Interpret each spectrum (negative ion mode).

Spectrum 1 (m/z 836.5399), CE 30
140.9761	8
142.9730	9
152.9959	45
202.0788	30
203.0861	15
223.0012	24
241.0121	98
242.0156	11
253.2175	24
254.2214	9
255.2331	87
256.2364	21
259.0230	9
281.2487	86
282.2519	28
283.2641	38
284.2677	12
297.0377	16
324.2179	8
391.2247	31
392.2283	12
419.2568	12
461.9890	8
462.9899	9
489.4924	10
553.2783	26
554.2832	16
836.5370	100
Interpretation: Composition C43H80O13P-; not identified further. Likely class: Glycerophospholipids. What was isolated is the M+1 isotope of that ion. The spectrum may be mixed. Retention time: 198 s.

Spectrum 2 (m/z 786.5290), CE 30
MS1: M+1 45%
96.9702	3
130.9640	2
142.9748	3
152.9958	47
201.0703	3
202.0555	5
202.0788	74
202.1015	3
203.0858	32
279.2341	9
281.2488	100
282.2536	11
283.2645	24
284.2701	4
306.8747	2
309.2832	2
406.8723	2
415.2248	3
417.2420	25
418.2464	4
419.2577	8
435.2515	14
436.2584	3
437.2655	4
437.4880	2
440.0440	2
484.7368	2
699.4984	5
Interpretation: Likely formula C42H78NO10P ([M-H]-, ion C42H77NO10P-). Likely class: Glycerophospholipids. Retention time: 198 s.
Assigned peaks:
  152.9958 = C3H6O5P-
  279.2341 = C18H31O2-
  281.2488 = C18H33O2-
  283.2645 = C18H35O2-
  435.2515 = C21H40O7P-
  699.4984 = C39H72O8P- (loss of C3H5NO2)

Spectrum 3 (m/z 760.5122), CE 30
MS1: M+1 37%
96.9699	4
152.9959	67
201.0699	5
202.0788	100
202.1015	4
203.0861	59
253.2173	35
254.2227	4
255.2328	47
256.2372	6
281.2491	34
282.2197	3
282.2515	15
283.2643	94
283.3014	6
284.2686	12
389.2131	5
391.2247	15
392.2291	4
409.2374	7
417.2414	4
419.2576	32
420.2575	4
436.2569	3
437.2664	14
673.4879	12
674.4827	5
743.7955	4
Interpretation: Likely formula C40H76NO10P ([M-H]-, ion C40H75NO10P-). Likely class: Glycerophospholipids. Retention time: 198 s.
Assigned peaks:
  152.9959 = C3H6O5P-
  253.2173 = C16H29O2-
  255.2328 = C16H31O2-
  281.2491 = C18H33O2-
  283.2643 = C18H35O2-
  283.3014 = C19H39O-
  389.2131 = C26H29O3-
  391.2247 = C19H36O6P-
  419.2576 = C21H40O6P-
  437.2664 = C21H42O7P-

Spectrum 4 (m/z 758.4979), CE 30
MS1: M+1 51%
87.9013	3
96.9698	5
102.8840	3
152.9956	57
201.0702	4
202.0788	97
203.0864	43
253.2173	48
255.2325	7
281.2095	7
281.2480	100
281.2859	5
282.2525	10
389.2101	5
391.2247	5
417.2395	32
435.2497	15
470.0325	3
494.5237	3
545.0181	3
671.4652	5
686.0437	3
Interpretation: Probably PS 34:2, C40H74NO10P, as [M-H]-. Retention time: 199 s.
Assigned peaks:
  96.9698 = H2O4P-
  152.9956 = C3H6O5P-
  253.2173 = C16H29O2-
  255.2325 = C16H31O2-
  281.2480 = C18H33O2-
  281.2859 = C19H37O-
  389.2101 = C19H34O6P-
  391.2247 = C19H36O6P-
  417.2395 = C21H38O6P-
  671.4652 = C37H68O8P- (loss of C3H5NO2)

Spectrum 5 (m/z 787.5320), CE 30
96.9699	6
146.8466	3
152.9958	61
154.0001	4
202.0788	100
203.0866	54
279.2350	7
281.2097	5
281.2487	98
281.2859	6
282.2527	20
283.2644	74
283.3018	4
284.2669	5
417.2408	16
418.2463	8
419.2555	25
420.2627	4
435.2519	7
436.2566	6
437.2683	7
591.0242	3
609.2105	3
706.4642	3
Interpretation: Probably PS 36:2, C42H78NO10P, as [M-H]-. What was isolated is the M+1 isotope of that ion. Retention time: 199 s.

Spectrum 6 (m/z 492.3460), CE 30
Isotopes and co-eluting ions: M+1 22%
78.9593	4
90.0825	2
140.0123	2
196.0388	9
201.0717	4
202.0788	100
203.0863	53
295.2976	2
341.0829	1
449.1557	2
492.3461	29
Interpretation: Best ion formula, uncertain: C25H51NO6P-. The call may need more than this one scan. Retention time: 201 s.
Assigned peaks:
  196.0388 = C5H11NO5P-
  492.3461 = precursor

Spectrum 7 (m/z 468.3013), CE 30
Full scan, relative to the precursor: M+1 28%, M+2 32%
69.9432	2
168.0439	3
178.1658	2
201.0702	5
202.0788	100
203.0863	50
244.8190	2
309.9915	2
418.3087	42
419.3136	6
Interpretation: Formula candidates: C23H48ClNO4P- (78% of fragment height). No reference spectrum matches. Retention time: 201 s.

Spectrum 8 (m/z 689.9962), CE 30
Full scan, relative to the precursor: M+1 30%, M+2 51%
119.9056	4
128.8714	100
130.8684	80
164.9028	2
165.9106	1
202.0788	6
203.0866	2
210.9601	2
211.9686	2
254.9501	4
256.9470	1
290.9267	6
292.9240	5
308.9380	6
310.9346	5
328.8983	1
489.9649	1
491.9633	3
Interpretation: Reads as inorganic or metal-containing ion. Retention time: 203 s.

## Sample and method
Instrument: Thermo Orbitrap Exploris 120
Run type: pooled QC
Sample: chromatography: HILIC; ACQUITY UPLC BEH Amide (150 x 2.1 mm, 1.7 μm); material: Tumor cells
Data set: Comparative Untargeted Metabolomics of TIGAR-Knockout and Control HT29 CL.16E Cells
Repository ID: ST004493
